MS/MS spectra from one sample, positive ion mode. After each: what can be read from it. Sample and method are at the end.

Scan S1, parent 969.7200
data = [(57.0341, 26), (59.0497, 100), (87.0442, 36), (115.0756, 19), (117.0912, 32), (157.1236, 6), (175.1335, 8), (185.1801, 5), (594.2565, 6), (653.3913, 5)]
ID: By mass alone: 157.1236 C9H17O2+, 87.0442 C4H7O2+, 59.0497 C3H7O+, 57.0341 C3H5O+. No confident formula. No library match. RT 6.9 min.

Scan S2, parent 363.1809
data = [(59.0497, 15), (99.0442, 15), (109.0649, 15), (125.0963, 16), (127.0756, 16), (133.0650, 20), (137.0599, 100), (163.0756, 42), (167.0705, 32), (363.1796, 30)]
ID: Ion formula probably C18H28NaO6+. Another ion of the same compound would help confirm this. (p = 0.58). RT 2.1 min.
Fragment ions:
59.0497 C3H7O+
99.0442 C5H7O2+
109.0649 C7H9O+
127.0756 C7H11O2+
133.0650 C9H9O+
137.0599 C8H9O2+
163.0756 C10H11O2+
167.0705 C9H11O3+
363.1796 precursor

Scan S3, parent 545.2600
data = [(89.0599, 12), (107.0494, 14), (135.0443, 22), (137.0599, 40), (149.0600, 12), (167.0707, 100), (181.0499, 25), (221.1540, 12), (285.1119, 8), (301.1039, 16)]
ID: Ion formula probably C26H41O12+. (p = 0.51). RT 2.2 min.
Fragment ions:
89.0599 C4H9O2+
107.0494 C7H7O+
135.0443 C8H7O2+
137.0599 C8H9O2+
149.0600 C9H9O2+
167.0707 C9H11O3+
181.0499 C9H9O4+
221.1540 C14H21O2+
285.1119 C17H17O4+

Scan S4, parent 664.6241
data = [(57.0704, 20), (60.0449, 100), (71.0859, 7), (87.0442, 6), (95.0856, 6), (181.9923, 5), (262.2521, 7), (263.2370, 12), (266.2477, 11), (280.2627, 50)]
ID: Probably Cer 42:1;O4, C42H83NO5, as [M+H-H2O]+. (p = 0.76). RT 5.9 min.
Fragment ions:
57.0704 C4H9+
60.0449 C2H6NO+
71.0859 C5H11+
87.0442 C4H7O2+
95.0856 C7H11+
262.2521 C18H32N+
263.2370 C18H31O+
266.2477 C17H32NO+
280.2627 C18H34NO+

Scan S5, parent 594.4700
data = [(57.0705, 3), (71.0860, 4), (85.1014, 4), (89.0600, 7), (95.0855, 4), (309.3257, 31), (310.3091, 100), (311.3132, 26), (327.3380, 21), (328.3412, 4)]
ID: Ion formula C35H64NO6+; adduct and structure open. This scan alone may not settle the call. (p = 0.94). RT 5.7 min.
Fragment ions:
71.0860 C5H11+
85.1014 C6H13+
310.3091 C20H40NO+

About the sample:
Species: Homo sapiens
Instrument: Q Exactive
Method: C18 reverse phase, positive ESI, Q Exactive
Material: arm skin swab
Extract: ethanol-water (9:1)
